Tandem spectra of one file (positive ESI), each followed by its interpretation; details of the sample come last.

{"title": "F1", "precursor_mz": 498.4002, "z": "1+", "ms2": [[89.0598, 100, "C4H9O2+"], [85.1014, 32, "C6H13+"], [229.2165, 19, "C14H29O2+"], [131.1068, 18, "C7H15O2+"], [133.0860, 16, "C6H13O3+"], [177.1123, 10, "C8H17O4+"], [195.1229, 8, "C8H19O5+"], [87.0442, 7, "C4H7O2+"], [273.2426, 6, "C16H33O3+"], [481.3741, 6, "C25H53O8+ (loss of NH3)"], [83.0858, 5, "C6H11+"], [287.2585, 5], [141.1639, 4], [185.1902, 3]]}
Annotation: [M+NH4]+ of C25H52O8; a weak lead is CCCCCCCCCCCOCCOCCOCCOCCOCCOCCOCCO or something close to it. Likely class: Organooxygen compounds. (p = 0.51). tR 637 s.

{"title": "F2", "precursor_mz": 482.4052, "z": "1+", "ms2": [[89.0598, 100], [229.2166, 42, "C14H29O2+"], [437.3479, 31, "C23H49O7+ (loss of C2H7N)"], [85.1014, 31, "C6H13+"], [482.4061, 25, "C25H56NO7+ precursor"], [133.0861, 24], [131.1068, 21, "C7H15O2+"], [415.0370, 17], [344.9767, 12], [359.0294, 11], [273.2426, 10], [287.2582, 8], [83.0858, 8, "C6H11+"], [177.1126, 8]]}
Annotation: Tentative composition C25H56NO7+. This scan alone may not settle the call. (p = 0.74). tR 638 s.
Possible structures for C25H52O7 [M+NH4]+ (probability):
- CCCCCCCCCCCCCOCCOCCOCCOCCOCCOCCO 0.22
- other 0.78

{"title": "F3", "precursor_mz": 437.3475, "ms2": [[89.0598, 100, "C4H9O2+"], [85.1014, 41, "C6H13+"], [133.0860, 12, "C6H13O3+"], [131.1069, 10, "C7H15O2+"], [87.0442, 9, "C4H7O2+"], [229.2164, 7, "C14H29O2+"], [83.0857, 7, "C6H11+"], [177.1125, 4, "C8H17O4+"], [109.1015, 4], [95.0858, 4], [123.0805, 4], [97.1014, 3], [107.0855, 3], [107.0705, 3]]}
Annotation: [M+H]+ of C23H48O7; a weak lead is CCCCCCCCCCCOCCOCCOCCOCCOCCOCCO or something close to it. Likely class: Organooxygen compounds. (p = 0.52). tR 638 s.

{"title": "F4", "precursor_mz": 410.3477, "z": "1+", "ms2": [[85.1014, 100, "C6H13+"], [89.0598, 92], [133.0860, 46], [243.2321, 38], [393.3216, 29, "C21H45O6+ (loss of NH3)"], [87.0806, 25, "C5H11O+"], [103.0754, 18, "C5H11O2+"], [141.1638, 15, "C10H21+"], [151.0965, 14, "C6H15O4+"], [185.1900, 13, "C12H25O+"], [99.1169, 12, "C7H15+"], [229.2165, 11], [83.0857, 8, "C6H11+"], [273.2427, 7]]}
Annotation: [M+NH4]+ of C21H44O6; a weak lead is 2-[2-[2-[2-(2-undecoxyethoxy)ethoxy]ethoxy]ethoxy]ethanol, CCCCCCCCCCCOCCOCCOCCOCCOCCO or something close to it. Likely class: Organooxygen compounds. (p = 0.50). tR 640 s.

{"title": "F5", "precursor_mz": 424.3632, "z": "1+", "ms2": [[89.0599, 100], [133.0861, 73], [239.1492, 55, "C10H23O6+"], [85.1014, 38, "C6H13+"], [407.3376, 36, "C22H47O6+ (loss of NH3)"], [117.0547, 31, "C5H9O3+"], [177.1124, 14], [151.0968, 6, "C6H15O4+"], [195.1229, 5, "C8H19O5+"], [97.1013, 5, "C7H13+"], [366.4095, 4], [83.0857, 4, "C6H11+"], [111.1169, 4], [99.1170, 4]]}
Annotation: [M+NH4]+ of C22H46O6; probably Laureth-5, CCCCCCCCCCCCOCCOCCOCCOCCOCCO or a near isomer. Likely class: Organooxygen compounds. (p = 0.80). tR 642 s.
Possible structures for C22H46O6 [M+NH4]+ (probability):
- Laureth-5, CCCCCCCCCCCCOCCOCCOCCOCCOCCO 0.80
- other 0.20

{"title": "F6", "precursor_mz": 305.1935, "ms2": [[85.1014, 100, "C6H13+"], [89.0598, 76], [305.1932, 30, "C19H29OS+ precursor"], [103.0754, 22], [87.0806, 17, "C5H11O+"], [83.0858, 9, "C6H11+"], [87.0442, 6], [99.1169, 6, "C7H15+"], [141.1638, 5, "C10H21+"], [97.1013, 4], [185.1899, 3], [131.1068, 3], [243.2321, 3], [147.1018, 3]]}
Annotation: Tentative composition C19H29OS+. This scan alone may not settle the call. (p = 0.81). tR 642 s.

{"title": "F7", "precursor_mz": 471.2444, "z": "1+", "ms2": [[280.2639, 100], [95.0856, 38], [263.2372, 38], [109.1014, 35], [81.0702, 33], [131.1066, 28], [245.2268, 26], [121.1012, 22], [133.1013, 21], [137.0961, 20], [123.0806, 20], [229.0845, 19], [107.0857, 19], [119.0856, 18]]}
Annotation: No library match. Formula candidates: C21H35N4O8+ 0.11. Low-mass fragments fit 137.0961 C9H13O+, 133.1013 C10H13+, 131.1066 C7H15O2+, 123.0806 C8H11O+, 121.1012 C9H13+, 119.0856 C9H11+, 109.1014 C8H13+, 107.0857 C8H11+, 95.0856 C7H11+, 81.0702 C6H9+. tR 644 s.

{"title": "F8", "precursor_mz": 243.2320, "z": "1+", "ms2": [[85.1014, 100, "C6H13+"], [87.0807, 27, "C5H11O+"], [103.0755, 21, "C5H11O2+"], [95.0857, 20, "C7H11+"], [81.0701, 18, "C6H9+"], [83.0857, 15, "C6H11+"], [109.1015, 13, "C8H13+"], [183.1174, 11], [145.1009, 11], [97.1011, 10, "C7H13+"], [201.1268, 9], [123.1166, 9, "C9H15+"], [225.1633, 8], [143.0855, 7]]}
Annotation: Ion C15H31O2+, likely [M+H]+ of C15H30O2; structure open. This scan alone may not settle the call. (p = 0.72). tR 644 s.

{"title": "F9", "precursor_mz": 600.4686, "z": "1+", "ms2": [[89.0599, 100, "C4H9O2+"], [85.1014, 77, "C6H13+"], [273.2430, 25, "C16H33O3+"], [133.0861, 25, "C6H13O3+"], [229.2166, 22, "C14H29O2+"], [117.0911, 15, "C6H13O2+"], [87.0442, 12, "C4H7O2+"], [141.1638, 11, "C10H21+"], [185.1900, 10, "C12H25O+"], [177.1124, 10, "C8H17O4+"], [99.1169, 9, "C7H15+"], [83.0858, 9, "C6H11+"], [131.1067, 6, "C7H15O2+"], [175.1331, 6, "C9H19O3+"]]}
Annotation: [M+NH4]+ of C30H62O10; probably Polidocanol, CCCCCCCCCCCCOCCOCCOCCOCCOCCOCCOCCOCCOCCO or a near isomer. Likely class: Organooxygen compounds. (p = 0.86). tR 645 s.

{"title": "F10", "precursor_mz": 556.4423, "z": "1+", "ms2": [[89.0598, 100, "C4H9O2+"], [85.1013, 72, "C6H13+"], [229.2164, 24, "C14H29O2+"], [273.2427, 21, "C16H33O3+"], [133.0860, 19, "C6H13O3+"], [117.0911, 18, "C6H13O2+"], [355.0703, 14], [141.1638, 11, "C10H21+"], [87.0442, 11, "C4H7O2+"], [185.1901, 11, "C12H25O+"], [83.0857, 9, "C6H11+"], [177.1123, 9, "C8H17O4+"], [99.1169, 8, "C7H15+"], [299.0619, 8]]}
Annotation: [M+NH4]+ of C28H58O9; a weak lead is Octaethylene glycol monododecyl ether, CCCCCCCCCCCCOCCOCCOCCOCCOCCOCCOCCOCCO or something close to it. Likely class: Organooxygen compounds. (p = 0.51). tR 646 s.

{"title": "F11", "precursor_mz": 546.4001, "z": "1+", "ms2": [[89.0598, 100], [133.0860, 80], [291.2321, 37, "C19H31O2+"], [121.0649, 36, "C8H9O+"], [165.0912, 28, "C10H13O2+"], [247.2058, 26, "C17H27O+"], [85.1013, 23, "C6H13+"], [529.3743, 22, "C29H53O8+ (loss of NH3)"], [177.1124, 21], [403.2329, 19, "C20H35O8+"], [147.0805, 13, "C10H11O+"], [209.1172, 13, "C12H17O3+"], [87.0442, 12, "C4H7O2+"], [149.0963, 8, "C10H13O+"]]}
Annotation: [M+NH4]+ of C29H52O8; a weak lead is CCCCCCCCCc1ccc(OCCOCCOCCOCCOCCOCCOCCO)cc1 or something close to it. Likely class: Benzene and substituted derivatives. (p = 0.52). tR 647 s.
Possible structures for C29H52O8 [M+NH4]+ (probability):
- CCCCCCCCCc1ccc(OCCOCCOCCOCCOCCOCCOCCO)cc1 0.22
- CCCCCCC(C)(C)c1ccc(OCCOCCOCCOCCOCCOCCOCCO)cc1 0.18
- other 0.60

{"title": "F12", "precursor_mz": 414.3216, "z": "1+", "ms2": [[271.1541, 100, "C14H23O5+"], [121.0648, 74, "C8H9O+"], [89.0597, 49], [165.0910, 47, "C10H13O2+"], [133.0859, 27], [85.1013, 21, "C6H13+"], [209.1172, 13, "C12H17O3+"], [93.0699, 8, "C7H9+"], [397.2949, 7, "C23H41O5+ (loss of NH3)"], [247.2056, 7], [147.0804, 6, "C10H11O+"], [177.1123, 6], [291.2319, 6], [183.1015, 4, "C10H15O3+"]]}
Annotation: Ion C23H44NO5+, likely [M+NH4]+ of C23H40O5; structure open. (p = 1.00). tR 647 s.
Possible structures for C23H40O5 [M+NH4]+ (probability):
- CCCCCCC(C)(C)c1ccc(OCCOCCOCCOCCO)cc1 0.30
- other 0.70

{"title": "F13", "precursor_mz": 458.3477, "z": "1+", "ms2": [[315.1804, 100, "C16H27O6+"], [89.0598, 76], [121.0648, 66, "C8H9O+"], [133.0860, 62], [165.0911, 50, "C10H13O2+"], [441.3213, 25, "C25H45O6+ (loss of NH3)"], [291.2320, 22], [209.1173, 22, "C12H17O3+"], [85.1013, 22, "C6H13+"], [247.2057, 19, "C17H27O+"], [177.1123, 10], [147.0805, 10, "C10H11O+"], [227.1278, 7, "C12H19O4+"], [93.0699, 7, "C7H9+"]]}
Annotation: [M+NH4]+ of C25H44O6; a weak lead is CCCCCCCCCc1ccc(OCCOCCOCCOCCOCCO)cc1 or something close to it. Likely class: Benzene and substituted derivatives. (p = 0.51). tR 647 s.
Possible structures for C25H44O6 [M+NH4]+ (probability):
- CCCCCCC(C)(C)c1ccc(OCCOCCOCCOCCOCCO)cc1 0.28
- CCCCCCCCCc1ccc(OCCOCCOCCOCCOCCO)cc1 0.14
- other 0.58

{"title": "F14", "precursor_mz": 502.3741, "z": "1+", "ms2": [[89.0598, 100], [133.0860, 69], [121.0648, 55, "C8H9O+"], [359.2066, 51, "C18H31O7+"], [165.0911, 44, "C10H13O2+"], [291.2320, 41], [485.3478, 30, "C27H49O7+ (loss of NH3)"], [247.2058, 30, "C17H27O+"], [85.1013, 21, "C6H13+"], [177.1125, 17], [209.1172, 16, "C12H17O3+"], [147.0805, 14, "C10H11O+"], [87.0441, 8, "C4H7O2+"], [93.0699, 8, "C7H9+"]]}
Annotation: [M+NH4]+ of C27H48O7; a weak lead is CCCCCCCCCc1ccc(OCCOCCOCCOCCOCCOCCO)cc1 or something close to it. Likely class: Benzene and substituted derivatives. (p = 0.51). tR 647 s.
Possible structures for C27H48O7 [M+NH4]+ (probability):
- CCCCCCC(C)(C)c1ccc(OCCOCCOCCOCCOCCOCCO)cc1 0.21
- CCCCCCCCCc1ccc(OCCOCCOCCOCCOCCOCCO)cc1 0.14
- other 0.65

{"title": "F15", "precursor_mz": 380.3375, "z": "1+", "ms2": [[89.0598, 100], [195.1228, 70, "C8H19O5+"], [133.0860, 46], [363.3108, 44, "C20H43O5+ (loss of NH3)"], [380.3321, 35], [85.1013, 28, "C6H13+"], [177.1123, 11], [151.0967, 7, "C6H15O4+"], [107.0703, 7, "C4H11O3+"], [97.1013, 3], [99.1168, 3], [229.2163, 2], [83.0857, 2], [87.0442, 2]]}
Annotation: [M+NH4]+ of C20H42O5; probably 3,6,9,12-Tetraoxatetracosan-1-ol, CCCCCCCCCCCCOCCOCCOCCOCCO or a near isomer. Likely class: Organooxygen compounds. (p = 0.83). tR 650 s.
Possible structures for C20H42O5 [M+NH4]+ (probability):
- 3,6,9,12-Tetraoxatetracosan-1-ol, CCCCCCCCCCCCOCCOCCOCCOCCO 0.83
- 2-[2-[2-[2-(3-methylundecoxy)ethoxy]ethoxy]ethoxy]ethanol, CCCCCCCCC(C)CCOCCOCCOCCOCCO 0.06
- other 0.11

{"title": "F16", "precursor_mz": 407.3368, "z": "1+", "ms2": [[89.0598, 100], [85.1014, 94, "C6H13+"], [87.0442, 13, "C4H7O2+"], [83.0857, 11, "C6H11+"], [141.1639, 8, "C10H21+"], [131.1068, 8, "C7H15O2+"], [99.1169, 8, "C7H15+"], [103.0754, 7, "C5H11O2+"], [133.0860, 7], [87.0806, 7, "C5H11O+"], [185.1901, 7, "C12H25O+"], [229.2165, 7, "C14H29O2+"], [117.0911, 6, "C6H13O2+"], [273.2431, 5, "C16H33O3+"]]}
Annotation: [M+H]+ of C22H46O6; a weak lead is Laureth-5, CCCCCCCCCCCCOCCOCCOCCOCCOCCO or something close to it. Likely class: Organooxygen compounds. (p = 0.50). tR 652 s.

{"title": "F17", "precursor_mz": 452.3946, "z": "1+", "ms2": [[89.0598, 100], [85.1013, 79, "C6H13+"], [407.3374, 42, "C22H47O6+ (loss of C2H7N)"], [273.2429, 30], [229.2165, 28, "C14H29O2+"], [243.2321, 23, "C15H31O2+"], [185.1901, 16, "C12H25O+"], [103.0755, 16, "C5H11O2+"], [131.1067, 15, "C7H15O2+"], [141.1638, 15, "C10H21+"], [287.2584, 14], [133.0860, 12], [87.0806, 12, "C5H11O+"], [83.0858, 10, "C6H11+"]]}
Annotation: Ion C24H54NO6+, likely [M+NH4]+ of C24H50O6; structure open. (p = 0.76). tR 653 s.

{"title": "F18", "precursor_mz": 350.3266, "z": "1+", "ms2": [[151.0966, 100, "C6H15O4+"], [89.0598, 63], [85.1013, 54, "C6H13+"], [309.2250, 29], [333.3003, 28, "C19H41O4+ (loss of NH3)"], [273.2215, 25], [133.0860, 20], [185.1538, 14, "C11H21O2+"], [107.0703, 4, "C4H11O3+"], [99.1170, 3], [301.2166, 2], [332.2382, 2]]}
Annotation: [M+NH4]+ of C19H40O4; a weak lead is 2-[2-(2-tridecoxyethoxy)ethoxy]ethanol, CCCCCCCCCCCCCOCCOCCOCCO or something close to it. Likely class: Organooxygen compounds. (p = 0.56). tR 654 s.
Possible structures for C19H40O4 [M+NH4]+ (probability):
- 2-[2-(2-tridecoxyethoxy)ethoxy]ethanol, CCCCCCCCCCCCCOCCOCCOCCO 0.56
- other 0.44

{"title": "F19", "precursor_mz": 319.2844, "ms2": [[85.1013, 100, "C6H13+"], [103.0754, 28, "C5H11O2+"], [87.0805, 18, "C5H11O+"], [83.0857, 6, "C6H11+"], [243.2321, 5, "C15H31O2+ (loss of C3H8O2)"], [99.1169, 5, "C7H15+"], [141.1638, 5, "C10H21+"], [185.1900, 4], [89.0598, 3], [97.1012, 3], [269.2265, 2], [151.0966, 2]]}
Annotation: [M+H]+ of C18H38O4; a weak lead is Triethylene Glycol Monododecyl Ether, CCCCCCCCCCCCOCCOCCOCCO or something close to it. Likely class: Organooxygen compounds. (p = 0.57). tR 656 s.

{"title": "F20", "precursor_mz": 364.3421, "z": "1+", "ms2": [[85.1013, 100, "C6H13+"], [243.2320, 56], [323.2411, 37], [103.0754, 36, "C5H11O2+"], [319.2848, 33, "C18H39O4+ (loss of C2H7N)"], [89.0598, 26], [87.0806, 24, "C5H11O+"], [315.1960, 22], [86.1046, 15], [141.1639, 13, "C10H21+"], [319.2093, 12], [151.0967, 12, "C6H15O4+"], [185.1898, 11, "C12H25O+"], [99.1170, 10, "C7H15+"]]}
Annotation: Tentative composition C20H46NO4+. (p = 0.82). tR 657 s.

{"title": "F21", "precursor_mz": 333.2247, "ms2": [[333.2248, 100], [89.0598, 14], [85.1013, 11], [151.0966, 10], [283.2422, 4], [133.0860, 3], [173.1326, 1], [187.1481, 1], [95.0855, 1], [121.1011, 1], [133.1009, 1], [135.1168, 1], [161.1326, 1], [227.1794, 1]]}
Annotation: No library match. No formula scored well. Low-mass fragments fit 173.1326 C13H17+, 161.1326 C12H17+, 151.0966 C6H15O4+, 135.1168 C10H15+, 133.1009 C10H13+, 133.0860 C6H13O3+, 121.1011 C9H13+, 95.0855 C7H11+, 89.0598 C4H9O2+, 85.1013 C6H13+. Often a marker: 133.0860 (polyethylene glycol unit), 89.0598 (polyethylene glycol unit); isomers are possible. tR 657 s.

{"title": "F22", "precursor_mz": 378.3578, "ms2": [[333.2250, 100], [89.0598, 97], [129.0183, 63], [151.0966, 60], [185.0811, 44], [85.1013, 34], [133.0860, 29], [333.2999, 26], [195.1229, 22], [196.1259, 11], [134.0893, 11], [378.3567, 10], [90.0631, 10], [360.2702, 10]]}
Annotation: Tentative composition C21H48NO4+. tR 658 s.

{"title": "F23", "precursor_mz": 526.4313, "z": "1+", "ms2": [[89.0598, 100], [85.1013, 47, "C6H13+"], [229.2164, 30, "C14H29O2+"], [131.1068, 17, "C7H15O2+"], [133.0860, 11], [273.2426, 10, "C16H33O3+"], [177.1124, 8], [87.0442, 7, "C4H7O2+"], [83.0858, 6, "C6H11+"], [287.2583, 6, "C17H35O3+"], [141.1639, 5, "C10H21+"], [117.0910, 5, "C6H13O2+"], [99.1169, 5, "C7H15+"], [185.1901, 4, "C12H25O+"]]}
Annotation: [M+NH4]+ of C27H56O8; a weak lead is CCCCCCCCCCOCCOCCOCCOCCOCCOCCOCCOC(C)C or something close to it. Likely class: Organooxygen compounds. (p = 0.50). tR 660 s.
Possible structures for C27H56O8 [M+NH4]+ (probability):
- CCCCCCCCCCOCCOCCOCCOCCOCCOCCOCCOC(C)C 0.13
- other 0.87

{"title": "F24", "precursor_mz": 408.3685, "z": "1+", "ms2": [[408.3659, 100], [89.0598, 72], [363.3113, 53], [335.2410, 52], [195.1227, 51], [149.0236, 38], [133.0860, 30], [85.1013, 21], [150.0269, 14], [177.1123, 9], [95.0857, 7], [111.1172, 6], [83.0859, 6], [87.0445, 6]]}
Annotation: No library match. No formula scored well. Losses from the precursor: C2H7N to 363.3113. Low-mass fragments fit 133.0860 C6H13O3+, 111.1172 C8H15+, 95.0857 C7H11+, 89.0598 C4H9O2+, 87.0445 C4H7O2+, 85.1013 C6H13+, 83.0859 C6H11+. Often a marker: 133.0860 (polyethylene glycol unit), 89.0598 (polyethylene glycol unit); isomers are possible. tR 661 s.

{"title": "F25", "precursor_mz": 363.3106, "ms2": [[89.0599, 100], [85.1014, 32, "C6H13+"], [133.0860, 23], [195.1227, 13, "C8H19O5+"], [322.2287, 13], [83.0858, 6, "C6H11+"], [95.0858, 5, "C7H11+"], [107.0703, 5, "C4H11O3+"], [133.1011, 5, "C10H13+"], [151.0966, 5, "C6H15O4+"], [261.1843, 4], [109.1011, 4, "C8H13+"], [177.1122, 4], [159.1166, 4]]}
Annotation: [M+H]+ of C20H42O5; a weak lead is 3,6,9,12-Tetraoxatetracosan-1-ol, CCCCCCCCCCCCOCCOCCOCCOCCO or something close to it. Likely class: Organooxygen compounds. (p = 0.57). tR 661 s.
Possible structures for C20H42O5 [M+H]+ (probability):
- 3,6,9,12-Tetraoxatetracosan-1-ol, CCCCCCCCCCCCOCCOCCOCCOCCO 0.30
- 2-[2-[2-[2-(3-methylundecoxy)ethoxy]ethoxy]ethoxy]ethanol, CCCCCCCCC(C)CCOCCOCCOCCOCCO 0.03
- other 0.67

{"title": "F26", "precursor_mz": 336.3110, "z": "1+", "ms2": [[89.0598, 100], [151.0966, 71, "C6H15O4+"], [85.1013, 44, "C6H13+"], [133.0860, 27], [319.2846, 26, "C18H39O4+ (loss of NH3)"], [286.2613, 12], [103.0754, 8, "C5H11O2+"], [243.2321, 7, "C15H31O2+ (loss of C3H11NO2)"], [107.0704, 6, "C4H11O3+"], [95.0856, 6, "C7H11+"], [87.0806, 5, "C5H11O+"], [109.1012, 5, "C8H13+"], [81.0700, 4, "C6H9+"], [318.2211, 4]]}
Annotation: [M+NH4]+ of C18H38O4; a weak lead is Triethylene Glycol Monododecyl Ether, CCCCCCCCCCCCOCCOCCOCCO or something close to it. Likely class: Organooxygen compounds. (p = 0.70). tR 662 s.
Possible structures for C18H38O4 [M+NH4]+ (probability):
- Triethylene Glycol Monododecyl Ether, CCCCCCCCCCCCOCCOCCOCCO 0.70
- 2-[2-[2-(10-methylundecoxy)ethoxy]ethoxy]ethanol, CC(C)CCCCCCCCCOCCOCCOCCO 0.06
- 2-[2-[2-(3-methylundecoxy)ethoxy]ethoxy]ethanol, CCCCCCCCC(C)CCOCCOCCOCCO 0.05
- 2-[2-[2-(9-methylundecoxy)ethoxy]ethoxy]ethanol, CCC(C)CCCCCCCCOCCOCCOCCO 0.04
- 2-[2-[2-(5-methylundecoxy)ethoxy]ethoxy]ethanol, CCCCCCC(C)CCCCOCCOCCOCCO 0.03
- other 0.12

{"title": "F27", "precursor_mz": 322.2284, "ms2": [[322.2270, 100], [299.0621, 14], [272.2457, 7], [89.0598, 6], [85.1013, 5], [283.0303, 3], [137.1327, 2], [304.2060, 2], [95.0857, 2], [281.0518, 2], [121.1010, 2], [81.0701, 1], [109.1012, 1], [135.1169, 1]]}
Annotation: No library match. No formula scored well. Low-mass fragments fit 137.1327 C10H17+, 135.1169 C10H15+, 121.1010 C9H13+, 109.1012 C8H13+, 95.0857 C7H11+, 89.0598 C4H9O2+, 85.1013 C6H13+, 81.0701 C6H9+. Often a marker: 89.0598 (polyethylene glycol unit); isomers are possible. tR 664 s.

{"title": "F28", "precursor_mz": 658.5104, "ms2": [[89.0598, 100, "C4H9O2+"], [133.0860, 74, "C6H13O3+"], [459.2803, 24, "C20H43O11+"], [177.1122, 23, "C8H17O4+"], [87.0442, 8, "C4H7O2+"], [299.0622, 6], [355.0702, 6], [91.0577, 5], [221.1386, 4], [223.0639, 4], [658.5106, 3, "C33H72NO11+ precursor"], [225.0428, 3], [131.0701, 3], [283.1758, 2]]}
Annotation: Ion C33H72NO11+, likely [M+NH4]+ of C33H68O11; structure open. Likely class: Organooxygen compounds. (p = 0.77). tR 665 s.
Possible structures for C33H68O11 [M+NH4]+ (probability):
- C13-Alcohol-10-ethoxylate, CCCCCCCCCCCCCOCCOCCOCCOCCOCCOCCOCCOCCOCCOCCO 0.23
- CCCCCCCCCCCC(C)OCCOCCOCCOCCOCCOCCOCCOCCOCCOCCO 0.20
- CC(C)CCCCCCCCCCOCCOCCOCCOCCOCCOCCOCCOCCOCCOCCO 0.05
- other 0.52

{"title": "F29", "precursor_mz": 377.3264, "z": "1+", "ms2": [[89.0598, 100], [85.1014, 98, "C6H13+"], [195.1229, 65, "C8H19O5+"], [133.0860, 52], [103.0755, 38, "C5H11O2+"], [87.0806, 24, "C5H11O+"], [243.2323, 21, "C15H31O2+"], [336.2446, 11], [151.0965, 10, "C6H15O4+"], [99.1170, 10, "C7H15+"], [177.1124, 8], [141.1641, 8, "C10H21+"], [185.1900, 8, "C12H25O+"], [83.0858, 7, "C6H11+"]]}
Annotation: [M+H]+ of C21H44O5; a weak lead is 2-[2-[2-(2-tridecoxyethoxy)ethoxy]ethoxy]ethanol, CCCCCCCCCCCCCOCCOCCOCCOCCO or something close to it. Likely class: Organooxygen compounds. (p = 0.59). tR 667 s.
Possible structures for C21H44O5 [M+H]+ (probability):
- 2-[2-[2-(2-tridecoxyethoxy)ethoxy]ethoxy]ethanol, CCCCCCCCCCCCCOCCOCCOCCOCCO 0.59
- other 0.41

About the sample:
Source given for the study: environmental samples
Acquired on: Q Exactive
Study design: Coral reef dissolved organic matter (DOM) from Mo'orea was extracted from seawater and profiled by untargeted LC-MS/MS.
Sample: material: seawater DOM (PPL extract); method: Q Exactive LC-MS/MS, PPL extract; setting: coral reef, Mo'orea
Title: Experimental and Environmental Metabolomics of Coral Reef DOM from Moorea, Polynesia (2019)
